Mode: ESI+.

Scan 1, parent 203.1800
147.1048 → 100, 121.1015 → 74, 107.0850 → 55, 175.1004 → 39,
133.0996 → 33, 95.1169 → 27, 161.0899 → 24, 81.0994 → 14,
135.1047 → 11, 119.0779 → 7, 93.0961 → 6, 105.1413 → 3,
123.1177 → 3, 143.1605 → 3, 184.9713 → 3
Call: Tentative composition C15H23+. This scan alone may not settle the call. Some main peaks are unassigned, so the spectrum may be mixed. Elutes at 28.6 min.

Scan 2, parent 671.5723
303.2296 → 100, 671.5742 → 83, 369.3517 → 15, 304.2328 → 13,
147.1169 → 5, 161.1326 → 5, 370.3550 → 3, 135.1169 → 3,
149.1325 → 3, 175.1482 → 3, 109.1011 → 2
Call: Tentatively the lipid CE 18:2 (C45H76O2, [M+Na]+). (p = 0.58). Elutes at 28.6 min.
Annotated peaks: 671.5742 = C45H76NaO2+ precursor; 369.3517 = C27H45+; 303.2296 = C18H32NaO2+; 161.1326 = C12H17+; 147.1169 = C11H15+

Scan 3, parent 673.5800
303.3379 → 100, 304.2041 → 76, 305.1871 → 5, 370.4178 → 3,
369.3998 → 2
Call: The ion is C45H76NaO2+. The selected precursor is its M+2 isotope peak. Elutes at 28.6 min.

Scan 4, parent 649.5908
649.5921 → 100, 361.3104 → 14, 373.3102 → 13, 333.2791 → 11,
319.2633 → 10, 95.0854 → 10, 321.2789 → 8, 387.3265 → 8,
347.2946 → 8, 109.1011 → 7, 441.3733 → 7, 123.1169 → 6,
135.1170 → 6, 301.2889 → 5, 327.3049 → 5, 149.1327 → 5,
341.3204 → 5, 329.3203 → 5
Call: Tentative composition C45H77O2+. (p = 0.77). Elutes at 28.6 min.
Annotated peaks: 649.5921 = C45H77O2+ precursor; 441.3733 = C30H49O2+; 387.3265 = C26H43O2+; 373.3102 = C25H41O2+; 361.3104 = C24H41O2+; 347.2946 = C23H39O2+; 341.3204 = C25H41+; 333.2791 = C22H37O2+; 329.3203 = C24H41+; 327.3049 = C24H39+; 321.2789 = C21H37O2+; 319.2633 = C21H35O2+; 301.2889 = C22H37+; 149.1327 = C11H17+; 135.1170 = C10H15+; 123.1169 = C9H15+; 109.1011 = C8H13+; 95.0854 = C7H11+

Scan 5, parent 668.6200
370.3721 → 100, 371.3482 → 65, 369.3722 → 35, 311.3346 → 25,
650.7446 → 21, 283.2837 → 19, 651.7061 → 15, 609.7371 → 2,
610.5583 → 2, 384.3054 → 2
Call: Tentative composition C41H82NO5+. This scan alone may not settle the call. Some main peaks are unassigned, so the spectrum may be mixed. Elutes at 28.7 min.

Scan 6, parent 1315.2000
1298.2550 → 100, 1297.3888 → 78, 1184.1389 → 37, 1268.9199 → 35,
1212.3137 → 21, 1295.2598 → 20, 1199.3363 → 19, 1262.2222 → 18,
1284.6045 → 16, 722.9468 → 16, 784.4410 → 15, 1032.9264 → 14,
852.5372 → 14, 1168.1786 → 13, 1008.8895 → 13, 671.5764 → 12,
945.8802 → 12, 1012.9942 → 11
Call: Tentative composition C90H156NO4+. This ion alone may not settle the call. Elutes at 28.7 min.

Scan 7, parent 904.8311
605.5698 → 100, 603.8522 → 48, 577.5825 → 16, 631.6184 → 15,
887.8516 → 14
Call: Tentative composition C57H110NO6+. Elutes at 28.7 min.

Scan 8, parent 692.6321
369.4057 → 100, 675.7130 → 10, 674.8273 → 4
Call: The ion is C47H82NO2+. This ion alone may not settle the call. Elutes at 28.7 min.

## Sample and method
Source: Homo sapiens
Mass spectrometer: LTQ Velos ETD
Study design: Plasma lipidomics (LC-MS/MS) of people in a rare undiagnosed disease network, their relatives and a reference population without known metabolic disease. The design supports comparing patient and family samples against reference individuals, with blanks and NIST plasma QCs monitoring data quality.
Method: LC-MS/MS lipidomics positive mode
Material: blood plasma
Clinical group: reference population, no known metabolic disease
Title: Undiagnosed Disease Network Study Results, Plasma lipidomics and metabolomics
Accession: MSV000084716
